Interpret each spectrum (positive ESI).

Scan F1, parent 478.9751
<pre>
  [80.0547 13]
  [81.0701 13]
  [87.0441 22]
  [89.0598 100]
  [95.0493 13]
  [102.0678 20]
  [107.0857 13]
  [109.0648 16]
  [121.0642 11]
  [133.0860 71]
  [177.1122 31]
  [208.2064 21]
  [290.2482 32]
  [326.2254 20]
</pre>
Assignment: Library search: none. No formula scored well. Low-mass fragments fit 133.0860 C6H13O3+, 109.0648 C7H9O+, 107.0857 C8H11+, 95.0493 C6H7O+, 89.0598 C4H9O2+, 87.0441 C4H7O2+, 81.0701 C6H9+. Commonly read as 133.0860 (polyethylene glycol unit), 89.0598 (polyethylene glycol unit), though other structures fit. It comes off at 356 s.

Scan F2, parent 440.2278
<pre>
  [286.0390 37]
  [313.1434 34] C19H21O4+
  [341.1751 49] C21H25O4+ (loss of CH9NO4)
  [345.1332 34] C19H21O6+ (loss of C3H13NO2)
  [359.1484 54] C20H23O6+ (loss of C2H11NO2)
  [359.1861 58] C21H27O5+ (loss of CH7NO3)
  [369.1701 36] C22H25O5+ (loss of H9NO3)
  [377.1592 57] C20H25O7+ (loss of C2H9NO)
  [387.1420 50]
  [387.1810 84] C22H27O6+ (loss of 2 H2O + NH3)
  [405.1530 100]
  [405.1926 83]
  [423.1573 70]
  [423.2060 34]
</pre>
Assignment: Ion formula C22H34NO8+; adduct and structure open. Confidence 0.99. It comes off at 358 s.

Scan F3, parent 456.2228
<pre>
  [315.1591 29] C19H23O4+
  [343.1543 37] C20H23O5+
  [357.1701 41] C21H25O5+ (loss of CH9NO4)
  [361.1648 40] C20H25O6+ (loss of C2H9NO3)
  [375.1430 42] C20H23O7+ (loss of C2H11NO2)
  [375.1810 54] C21H27O6+ (loss of CH7NO3)
  [385.1630 36]
  [389.1630 31]
  [393.1476 32]
  [393.1990 31]
  [403.1766 78]
  [421.1450 34]
  [421.1904 100]
  [439.2071 38]
</pre>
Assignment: Ion formula C22H34NO9+; adduct and structure open. Confidence 1.00. It comes off at 358 s.

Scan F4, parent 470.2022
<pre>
  [329.1387 40] C19H21O5+
  [357.1326 37] C20H21O6+
  [357.1703 38] C21H25O5+
  [371.1861 43]
  [375.1411 46]
  [389.1587 58] C21H25O7+ (loss of CH7NO3)
  [389.1977 47]
  [399.1826 45]
  [407.1677 44]
  [417.1431 62]
  [417.2000 57] C19H31NO9+•
  [435.1552 100]
  [435.2066 56]
  [453.1672 45]
</pre>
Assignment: Ion formula C22H32NO10+; adduct and structure open. Confidence 1.00. It comes off at 358 s.

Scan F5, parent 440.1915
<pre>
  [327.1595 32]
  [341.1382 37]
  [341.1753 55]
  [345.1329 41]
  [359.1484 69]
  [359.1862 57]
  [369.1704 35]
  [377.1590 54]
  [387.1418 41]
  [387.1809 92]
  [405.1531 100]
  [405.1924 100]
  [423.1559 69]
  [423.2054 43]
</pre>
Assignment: Likely formula C21H26O9 ([M+NH4]+, ion C21H30NO9+). It comes off at 360 s.

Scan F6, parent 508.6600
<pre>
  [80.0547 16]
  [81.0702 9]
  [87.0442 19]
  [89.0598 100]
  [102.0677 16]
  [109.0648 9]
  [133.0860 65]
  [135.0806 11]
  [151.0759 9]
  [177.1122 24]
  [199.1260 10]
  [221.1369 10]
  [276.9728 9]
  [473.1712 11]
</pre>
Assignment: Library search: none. No formula scored well. Low-mass fragments fit 151.0759 C9H11O2+, 135.0806 C9H11O+, 133.0860 C6H13O3+, 109.0648 C7H9O+, 89.0598 C4H9O2+, 87.0442 C4H7O2+, 81.0702 C6H9+. Commonly read as 133.0860 (polyethylene glycol unit), 89.0598 (polyethylene glycol unit), though other structures fit. It comes off at 361 s.

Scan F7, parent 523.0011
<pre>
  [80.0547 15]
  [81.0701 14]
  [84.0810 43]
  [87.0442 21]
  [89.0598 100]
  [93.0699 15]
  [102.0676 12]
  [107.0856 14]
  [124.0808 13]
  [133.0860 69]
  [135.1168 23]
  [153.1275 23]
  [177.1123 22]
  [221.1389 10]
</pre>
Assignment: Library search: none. No formula scored well. Low-mass fragments fit 153.1275 C10H17O+, 135.1168 C10H15+, 133.0860 C6H13O3+, 107.0856 C8H11+, 93.0699 C7H9+, 89.0598 C4H9O2+, 87.0442 C4H7O2+, 84.0810 C5H10N+, 81.0701 C6H9+. Commonly read as 133.0860 (polyethylene glycol unit), 89.0598 (polyethylene glycol unit), 84.0810 (lysine or pipecolate immonium), though other structures fit. It comes off at 364 s.

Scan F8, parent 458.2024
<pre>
  [317.1383 43] C18H21O5+
  [345.1329 48] C19H21O6+
  [345.1697 42] C20H25O5+
  [359.1481 44] C20H23O6+ (loss of CH9NO4)
  [359.1862 46]
  [363.1434 52] C19H23O7+ (loss of C2H9NO3)
  [377.1592 84] C20H25O7+ (loss of CH7NO3)
  [391.1331 52]
  [395.1697 48] C20H27O8+ (loss of CH5NO2)
  [405.1465 67]
  [405.2003 67] C18H31NO9+•
  [409.1439 40]
  [423.1577 100]
  [423.2061 43]
</pre>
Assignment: Ion formula C21H32NO10+; adduct and structure open. Confidence 1.00. It comes off at 364 s.

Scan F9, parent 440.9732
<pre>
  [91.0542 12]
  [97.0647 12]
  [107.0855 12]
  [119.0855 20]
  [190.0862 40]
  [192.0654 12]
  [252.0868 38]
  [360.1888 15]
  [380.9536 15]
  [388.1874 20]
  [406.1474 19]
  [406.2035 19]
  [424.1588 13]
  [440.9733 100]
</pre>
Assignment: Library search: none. No formula scored well. Low-mass fragments fit 119.0855 C9H11+, 107.0855 C8H11+, 97.0647 C6H9O+, 91.0542 C7H7+. Commonly read as 91.0542 (benzyl or tropylium), though other structures fit. It comes off at 368 s.

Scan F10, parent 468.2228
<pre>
  [109.0648 31] C7H9O+
  [111.0442 55] C6H7O2+
  [155.0703 32] C8H11O3+
  [173.0808 30] C8H13O4+
  [217.1070 53] C10H17O5+
  [341.1757 29] C21H25O4+
  [355.1539 32] C21H23O5+
  [369.1696 43] C22H25O5+ (loss of CH9NO4)
  [373.1649 36] C21H25O6+ (loss of C2H9NO3)
  [387.1811 52] C22H27O6+ (loss of CH7NO3)
  [405.1959 41]
  [415.1720 73]
  [433.1856 100] C23H29O8+ (loss of H2O + NH3)
  [451.2028 52]
</pre>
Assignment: Likely formula C23H30O9 ([M+NH4]+, ion C23H34NO9+). Confidence 0.90. It comes off at 368 s.

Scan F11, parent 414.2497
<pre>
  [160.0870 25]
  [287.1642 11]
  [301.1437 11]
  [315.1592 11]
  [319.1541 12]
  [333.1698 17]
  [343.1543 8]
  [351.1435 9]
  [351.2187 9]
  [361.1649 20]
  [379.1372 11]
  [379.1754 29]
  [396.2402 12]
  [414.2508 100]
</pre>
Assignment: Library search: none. No formula scored well. Precursor loses H2O to 396.2402. Low-mass fragments fit 160.0870 C9H10N3+. It comes off at 369 s.

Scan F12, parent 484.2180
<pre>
  [119.0856 33] C9H11+
  [357.1698 37] C21H25O5+
  [371.1483 39] C21H23O6+
  [385.1601 41]
  [385.2061 45]
  [389.1597 36] C21H25O7+ (loss of C2H9NO3)
  [403.1721 64]
  [413.2007 33]
  [417.1503 38]
  [421.1852 34] C22H29O8+ (loss of CH5NO2)
  [431.1602 67]
  [431.2113 40]
  [449.1727 100]
  [467.1912 43] C23H31O10+ (loss of NH3)
</pre>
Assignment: Likely formula C23H30O10 ([M+NH4]+, ion C23H34NO10+). This scan alone may not settle the call. Confidence 0.91. It comes off at 376 s.

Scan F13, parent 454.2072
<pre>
  [341.1384 28] C20H21O5+
  [355.1537 31] C21H23O5+ (loss of CH9NO4)
  [355.1913 30]
  [359.1485 31] C20H23O6+ (loss of C2H9NO3)
  [373.1639 52] C21H25O6+ (loss of CH7NO3)
  [373.2024 35]
  [377.1600 29] C20H25O7+ (loss of C2H7NO2)
  [387.1410 29]
  [391.1744 43] C21H27O7+ (loss of CH5NO2)
  [401.1581 36]
  [401.2020 54]
  [419.1637 100]
  [419.2109 45]
  [437.1793 47]
</pre>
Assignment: Likely formula C22H28O9 ([M+NH4]+, ion C22H32NO9+). Confidence 0.97. It comes off at 381 s.

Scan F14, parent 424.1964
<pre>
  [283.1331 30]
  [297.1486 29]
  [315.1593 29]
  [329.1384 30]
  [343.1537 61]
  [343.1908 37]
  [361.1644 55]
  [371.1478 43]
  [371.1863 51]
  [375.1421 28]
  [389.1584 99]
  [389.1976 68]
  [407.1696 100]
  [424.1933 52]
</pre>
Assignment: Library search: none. No formula scored well. Precursor loses NH3 to 407.1696, H2O + NH3 to 389.1584. It comes off at 385 s.

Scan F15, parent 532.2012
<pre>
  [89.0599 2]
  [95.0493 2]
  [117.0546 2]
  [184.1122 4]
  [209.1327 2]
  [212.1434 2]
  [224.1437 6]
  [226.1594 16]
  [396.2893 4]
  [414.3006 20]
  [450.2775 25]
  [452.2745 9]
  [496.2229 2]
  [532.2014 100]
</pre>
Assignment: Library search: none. No formula scored well. Low-mass fragments fit 117.0546 C5H9O3+, 95.0493 C6H7O+, 89.0599 C4H9O2+. It comes off at 389 s.

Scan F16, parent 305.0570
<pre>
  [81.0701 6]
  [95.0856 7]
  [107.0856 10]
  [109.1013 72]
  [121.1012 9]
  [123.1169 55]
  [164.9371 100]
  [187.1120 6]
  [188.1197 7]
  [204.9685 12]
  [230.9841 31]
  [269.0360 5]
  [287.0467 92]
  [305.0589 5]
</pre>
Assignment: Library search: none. Ranked ion formulas (unconfirmed): C13H22BrOS+ (83% of fragment height). Precursor loses H2O to 287.0467. Low-mass fragments fit 107.0856 C8H11+, 95.0856 C7H11+, 81.0701 C6H9+. It comes off at 392 s.

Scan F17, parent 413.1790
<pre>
  [107.0856 6] C8H11+
  [109.0650 6] C7H9O+
  [111.0442 9] C6H7O2+
  [135.0807 8] C9H11O+
  [187.0967 7] C9H15O4+
  [227.0890 23] C9H16NaO5+
  [267.1199 12] C12H20NaO5+
  [332.1575 8]
  [350.1675 6]
  [360.1519 7]
  [378.0370 8]
  [378.1600 14]
  [396.1702 11]
  [413.1793 100] precursor
</pre>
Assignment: Likely formula C18H30O9 ([M+Na]+, ion C18H30NaO9+). This ion alone may not settle the call. Confidence 0.82. It comes off at 397 s.

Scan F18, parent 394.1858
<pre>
  [255.1383 23] C17H19O2+
  [283.1330 21] C18H19O3+
  [287.1642 18] C18H23O3+
  [297.1486 22] C19H21O3+ (loss of CH7NO4)
  [301.1438 26] C18H21O4+ (loss of C2H7NO3)
  [315.1589 47] C19H23O4+ (loss of CH5NO3)
  [319.1541 26] C18H23O5+ (loss of C2H5NO2)
  [333.1697 45] C19H25O5+ (loss of CH3NO2)
  [343.1539 53]
  [343.1909 18]
  [347.1493 23] C19H23O6+ (loss of CH5NO)
  [361.1647 100]
  [361.2022 22]
  [379.1752 81]
</pre>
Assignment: Tentative composition C20H28NO7+. Confidence 0.75. It comes off at 399 s.

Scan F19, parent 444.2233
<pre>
  [107.0856 38] C8H11+
  [109.0649 100] C7H9O+
  [119.0855 40] C9H11+
  [149.1326 50] C11H17+
  [169.0862 72] C9H13O3+
  [291.2517 74]
  [331.1539 45] C19H23O5+
  [349.1647 51] C19H25O6+ (loss of C2H9NO3)
  [363.1840 43]
  [377.1593 41] C20H25O7+ (loss of CH9NO2)
  [381.1941 36]
  [391.1743 57] C21H27O7+ (loss of 2 H2O + NH3)
  [395.1741 44]
  [409.1890 74]
</pre>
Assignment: Ion formula C21H34NO9+; adduct and structure open. This scan alone may not settle the call. Confidence 0.95. It comes off at 402 s.

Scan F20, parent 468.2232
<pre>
  [95.0492 39] C6H7O+
  [107.0857 46] C8H11+
  [109.0649 41] C7H9O+
  [121.1014 47] C9H13+
  [369.1689 37] C22H25O5+ (loss of CH9NO4)
  [369.2074 43]
  [373.1653 50] C21H25O6+ (loss of C2H9NO3)
  [387.1798 62] C22H27O6+ (loss of CH7NO3)
  [405.1915 57] C22H29O7+ (loss of CH5NO2)
  [415.1677 61]
  [415.2236 47]
  [419.1698 36] C22H27O8+ (loss of CH7NO)
  [433.1820 100]
  [451.1986 46]
</pre>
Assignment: Likely formula C23H30O9 ([M+NH4]+, ion C23H34NO9+). Confidence 0.97. It comes off at 403 s.

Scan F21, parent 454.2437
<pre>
  [107.0856 39] C8H11+
  [123.0806 38] C8H11O+
  [355.1909 50] C22H27O4+ (loss of CH9NO4)
  [359.1469 39]
  [373.1635 58]
  [373.2018 63] C22H29O5+ (loss of CH7NO3)
  [377.1591 43] C20H25O7+ (loss of C3H11NO)
  [383.1866 38] C23H27O5+ (loss of H9NO3)
  [391.1715 55]
  [401.1573 47]
  [401.2005 88]
  [419.1688 100]
  [419.2180 99]
  [437.1730 74]
</pre>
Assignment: Likely formula C23H32O8 ([M+NH4]+, ion C23H36NO8+). This scan alone may not settle the call. Confidence 0.93. It comes off at 405 s.

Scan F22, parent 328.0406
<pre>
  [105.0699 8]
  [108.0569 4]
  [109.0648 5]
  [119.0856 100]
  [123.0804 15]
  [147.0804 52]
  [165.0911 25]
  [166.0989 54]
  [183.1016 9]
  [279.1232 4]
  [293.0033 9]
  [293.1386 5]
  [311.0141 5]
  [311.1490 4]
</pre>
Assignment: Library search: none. Ranked ion formulas (unconfirmed): C14H15ClNO4S+ (83% of fragment height). Low-mass fragments fit 123.0804 C8H11O+, 119.0856 C9H11+, 105.0699 C8H9+. It comes off at 407 s.

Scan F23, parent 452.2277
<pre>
  [107.0854 23] C8H11+
  [109.0648 22] C7H9O+
  [119.0857 21] C9H11+
  [325.1800 28] C21H25O3+
  [353.1748 32] C22H25O4+ (loss of CH9NO4)
  [357.1702 22] C21H25O5+ (loss of C2H9NO3)
  [371.1848 51] C22H27O5+ (loss of CH7NO3)
  [389.2000 36]
  [399.1769 52]
  [399.2191 24]
  [403.1805 23]
  [417.1924 100]
  [435.2066 66]
  [452.2323 30] precursor
</pre>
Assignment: Likely formula C23H30O8 ([M+NH4]+, ion C23H34NO8+). Confidence 0.95. It comes off at 409 s.

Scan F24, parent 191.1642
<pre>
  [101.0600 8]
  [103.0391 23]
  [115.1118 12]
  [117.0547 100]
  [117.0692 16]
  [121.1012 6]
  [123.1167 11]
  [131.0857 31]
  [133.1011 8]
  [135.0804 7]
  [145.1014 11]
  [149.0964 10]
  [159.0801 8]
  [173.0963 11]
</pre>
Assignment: Tentative composition C10H23O3+. This scan alone may not settle the call. Some main peaks are unassigned, so the spectrum may be mixed. It comes off at 410 s.

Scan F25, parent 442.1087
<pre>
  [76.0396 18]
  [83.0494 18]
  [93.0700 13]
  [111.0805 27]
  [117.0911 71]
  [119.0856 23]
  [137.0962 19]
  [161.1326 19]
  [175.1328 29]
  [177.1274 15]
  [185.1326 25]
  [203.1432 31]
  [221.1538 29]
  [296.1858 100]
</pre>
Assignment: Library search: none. No formula scored well. Low-mass fragments fit 161.1326 C12H17+, 137.0962 C9H13O+, 119.0856 C9H11+, 117.0911 C6H13O2+, 111.0805 C7H11O+, 93.0700 C7H9+, 83.0494 C5H7O+, 76.0396 C2H6NO2+. It comes off at 411 s.

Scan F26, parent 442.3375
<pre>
  [111.0806 8] C7H11O+
  [115.0754 9] C6H11O2+
  [117.0911 100] C6H13O2+
  [119.0856 8] C9H11+
  [175.1331 41] C9H19O3+
  [233.1749 13] C12H25O4+
  [296.1857 25]
  [347.1494 8]
  [361.1650 8]
  [379.1743 8]
  [393.1509 8]
  [407.1627 11]
  [407.2086 8]
  [425.3101 14] C21H45O8+ (loss of NH3)
</pre>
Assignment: Tentatively PPG (7), CC(O)COC(C)COC(C)COC(C)COC(C)COC(C)COC(C)CO or a related isomer (C21H44O8, [M+NH4]+). Likely class: Organooxygen compounds. This scan alone may not settle the call. Confidence 0.52. It comes off at 412 s.
Chance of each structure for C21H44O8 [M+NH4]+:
- PPG (7), CC(O)COC(C)COC(C)COC(C)COC(C)COC(C)COC(C)CO: 23%
- OCCCOCCCOCCCOCCCOCCCOCCCOCCCO: 5%
- other: 72%

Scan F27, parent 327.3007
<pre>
  [107.0857 2] C8H11+
  [109.0650 2] C7H9O+
  [109.1013 7] C8H13+
  [126.1278 25] C8H16N+
  [127.1118 14] C8H15O+
  [142.1591 33] C9H20N+
  [144.1384 12] C8H18NO+
  [147.0806 2] C10H11O+
  [168.1384 9] C10H18NO+
  [175.0759 2]
  [186.1490 27] C10H20NO2+
  [292.1625 3]
  [310.1715 2]
  [327.3008 100] precursor
</pre>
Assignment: Tentative composition C19H39N2O2+. Confidence 0.75. It comes off at 415 s.

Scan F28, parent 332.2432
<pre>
  [90.0551 6] C3H8NO2+
  [102.0551 3]
  [116.0707 100] C5H10NO2+
  [144.1021 7] C7H14NO2+
  [174.0763 10] C7H12NO4+
  [202.1076 12] C9H16NO4+
  [272.2222 5] C15H30NO3+ (loss of C2H4O2)
  [332.2433 74] precursor
</pre>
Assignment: Tentative composition C17H34NO5+. Confidence 0.85. It comes off at 418 s.
Chance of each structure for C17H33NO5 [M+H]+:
- 3-[2-carboxyethyl(3-octoxypropyl)amino]propanoic acid, CCCCCCCCOCCCN(CCC(=O)O)CCC(=O)O: 11%
- other: 89%

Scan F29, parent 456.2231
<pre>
  [107.0857 19] C8H11+
  [109.0648 21] C7H9O+
  [131.0704 100] C6H11O3+
  [190.0863 20] C11H12NO2+
  [266.1028 22] C13H16NO5+
  [343.1537 21] C20H23O5+
  [361.1643 25] C20H25O6+ (loss of C2H9NO3)
  [375.1801 33] C21H27O6+ (loss of CH7NO3)
  [389.1574 24]
  [393.1909 23] C21H29O7+ (loss of CH5NO2)
  [403.1664 26]
  [403.2123 22]
  [407.1698 27] C21H27O8+ (loss of CH7NO)
  [421.1819 47]
</pre>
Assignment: Tentative composition C22H34NO9+. Confidence 0.83. It comes off at 423 s.

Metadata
Source given for the study: Ocean Environmental Samples
Acquired on: Q Exactive
Method: Q Exactive LC-MS
Dataset: 220420 PlumesBlooms EnvMetabOrbi
Repository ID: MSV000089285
